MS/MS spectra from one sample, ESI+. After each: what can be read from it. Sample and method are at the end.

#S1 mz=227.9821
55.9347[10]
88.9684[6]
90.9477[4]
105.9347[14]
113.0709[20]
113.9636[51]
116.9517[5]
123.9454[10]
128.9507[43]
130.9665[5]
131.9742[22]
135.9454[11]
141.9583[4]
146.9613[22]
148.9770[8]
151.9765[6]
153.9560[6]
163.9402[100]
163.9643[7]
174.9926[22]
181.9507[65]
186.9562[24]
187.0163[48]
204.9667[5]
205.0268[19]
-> Reads as inorganic or metal-containing ion. Estimated probability 0.80. It comes off at 12.5 min.

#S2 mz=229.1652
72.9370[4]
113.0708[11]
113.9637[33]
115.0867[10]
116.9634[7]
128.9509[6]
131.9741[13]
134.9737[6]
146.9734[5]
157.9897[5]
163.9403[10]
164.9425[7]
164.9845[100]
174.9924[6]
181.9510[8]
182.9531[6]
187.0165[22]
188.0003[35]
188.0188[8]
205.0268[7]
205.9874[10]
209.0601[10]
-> Ion formula C10H21N4O2+; adduct and structure open. This scan alone may not settle the call. Much of the strong signal is not assigned to this ion. It comes off at 12.5 min.

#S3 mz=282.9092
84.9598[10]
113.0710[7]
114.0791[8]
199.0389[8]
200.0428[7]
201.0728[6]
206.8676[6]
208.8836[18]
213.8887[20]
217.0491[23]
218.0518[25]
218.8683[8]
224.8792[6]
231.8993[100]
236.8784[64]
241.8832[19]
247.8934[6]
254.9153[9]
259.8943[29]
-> Reads as inorganic or metal-containing ion. Estimated probability 0.80. It comes off at 12.5 min.

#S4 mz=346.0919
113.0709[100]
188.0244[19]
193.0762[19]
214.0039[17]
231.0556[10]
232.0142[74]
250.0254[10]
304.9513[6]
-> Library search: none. Candidate ion formulas, none certain: C18H12N5O3+, score 0.16. By mass alone: 113.0709 C5H9N2O+. It comes off at 12.5 min.

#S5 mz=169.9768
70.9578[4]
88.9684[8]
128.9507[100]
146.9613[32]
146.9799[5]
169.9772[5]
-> Reads as inorganic or metal-containing ion. Estimated probability 0.80. It comes off at 12.5 min.

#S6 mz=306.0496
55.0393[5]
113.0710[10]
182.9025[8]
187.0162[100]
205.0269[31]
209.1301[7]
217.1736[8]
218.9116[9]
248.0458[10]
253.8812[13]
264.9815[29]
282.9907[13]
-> Reads as inorganic or metal-containing ion. This scan alone may not settle the call. Estimated probability 0.78. It comes off at 12.5 min.

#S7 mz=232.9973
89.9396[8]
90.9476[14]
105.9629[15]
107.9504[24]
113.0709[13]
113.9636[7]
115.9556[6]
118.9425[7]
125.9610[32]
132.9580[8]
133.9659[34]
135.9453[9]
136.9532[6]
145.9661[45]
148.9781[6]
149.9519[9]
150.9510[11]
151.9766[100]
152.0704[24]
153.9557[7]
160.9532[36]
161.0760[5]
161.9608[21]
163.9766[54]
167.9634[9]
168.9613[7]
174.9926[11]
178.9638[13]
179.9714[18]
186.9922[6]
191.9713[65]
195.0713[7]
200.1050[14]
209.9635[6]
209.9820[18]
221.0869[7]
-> Reads as inorganic or metal-containing ion. Estimated probability 0.80. It comes off at 12.5 min.

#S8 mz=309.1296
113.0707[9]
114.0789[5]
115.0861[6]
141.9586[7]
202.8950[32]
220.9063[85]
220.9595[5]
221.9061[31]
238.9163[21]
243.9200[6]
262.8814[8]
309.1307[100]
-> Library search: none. No formula scored well. By mass alone: 115.0861 C5H11N2O+, 113.0707 C5H9N2O+. It comes off at 12.6 min.

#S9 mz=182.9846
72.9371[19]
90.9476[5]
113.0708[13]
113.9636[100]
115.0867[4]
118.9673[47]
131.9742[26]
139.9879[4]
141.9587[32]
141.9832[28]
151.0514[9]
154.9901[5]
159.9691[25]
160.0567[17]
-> Reads as inorganic or metal-containing ion. Estimated probability 0.80. It comes off at 12.6 min.

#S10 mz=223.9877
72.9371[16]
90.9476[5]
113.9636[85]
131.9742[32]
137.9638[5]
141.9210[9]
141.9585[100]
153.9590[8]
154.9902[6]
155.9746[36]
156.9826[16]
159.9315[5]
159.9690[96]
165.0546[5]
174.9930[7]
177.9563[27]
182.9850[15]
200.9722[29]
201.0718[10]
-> Reads as inorganic or metal-containing ion. Estimated probability 0.80. It comes off at 12.6 min.

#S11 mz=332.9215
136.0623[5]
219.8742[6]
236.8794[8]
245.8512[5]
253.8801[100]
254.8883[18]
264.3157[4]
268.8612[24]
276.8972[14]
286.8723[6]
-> Reads as inorganic or metal-containing ion. Estimated probability 0.80. It comes off at 12.6 min.

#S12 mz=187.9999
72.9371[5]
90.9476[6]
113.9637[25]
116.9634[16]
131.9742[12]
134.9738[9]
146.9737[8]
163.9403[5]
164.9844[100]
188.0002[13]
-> Reads as inorganic or metal-containing ion. Estimated probability 0.80. It comes off at 12.6 min.

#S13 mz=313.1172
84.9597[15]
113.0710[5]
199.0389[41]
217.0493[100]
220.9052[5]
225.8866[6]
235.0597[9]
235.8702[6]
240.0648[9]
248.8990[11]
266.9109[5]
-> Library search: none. Candidate ion formulas, none certain: C17H17N2O4+, score 0.59. The first would be C17H16N2O4 as [M+H]+. If C17H17N2O4+: main product ions: 240.0648 C14H10NO3+, 217.0493 C12H9O4+, 199.0389 C12H7O3+, 113.0710 C5H9N2O+. It comes off at 12.6 min.

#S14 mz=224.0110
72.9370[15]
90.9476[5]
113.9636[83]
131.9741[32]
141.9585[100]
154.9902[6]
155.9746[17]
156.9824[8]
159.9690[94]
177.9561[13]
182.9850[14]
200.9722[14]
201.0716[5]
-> Reads as inorganic or metal-containing ion. Estimated probability 0.80. It comes off at 12.6 min.

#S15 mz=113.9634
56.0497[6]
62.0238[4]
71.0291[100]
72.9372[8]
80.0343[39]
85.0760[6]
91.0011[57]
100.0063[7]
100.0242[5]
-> Likely iron adduct ion: FeC2H4NO+. This scan alone may not settle the call. Estimated probability 0.95. It comes off at 12.6 min.

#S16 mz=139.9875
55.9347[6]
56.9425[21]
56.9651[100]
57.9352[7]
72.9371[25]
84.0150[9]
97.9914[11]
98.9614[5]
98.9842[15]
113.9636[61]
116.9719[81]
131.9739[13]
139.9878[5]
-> Reads as inorganic or metal-containing ion. Estimated probability 0.80. It comes off at 12.6 min.

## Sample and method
Organism or sample type: Loxodonta africana
MS platform: Q Exactive
Preparation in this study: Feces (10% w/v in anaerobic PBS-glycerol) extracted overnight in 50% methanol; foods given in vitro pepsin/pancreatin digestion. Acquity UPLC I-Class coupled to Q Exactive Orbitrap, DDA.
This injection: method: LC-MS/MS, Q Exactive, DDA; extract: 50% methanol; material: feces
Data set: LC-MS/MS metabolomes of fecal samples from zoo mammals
